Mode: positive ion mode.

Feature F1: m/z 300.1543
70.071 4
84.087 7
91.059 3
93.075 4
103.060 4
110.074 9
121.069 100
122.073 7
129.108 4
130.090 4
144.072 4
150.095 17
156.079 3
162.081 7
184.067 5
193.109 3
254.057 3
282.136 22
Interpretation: Ranked ion formulas (unconfirmed): C17H22N3S+ 0.15. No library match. It comes off at 0.6 min.

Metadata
Organism: Mus musculus
Instrument: impact
Time: day 64 post-infection
Latitude and longitude as deposited: 32.84 N, 117.26 W
Health: healthy
Extract: 50% methanol
Treatment: uninfected control
Method: LC-MS C18 positive ESI, maXis Impact
Material: feces
Infection phase: post
Tags: Chagas, fecal, Trypanosoma cruzi
Repository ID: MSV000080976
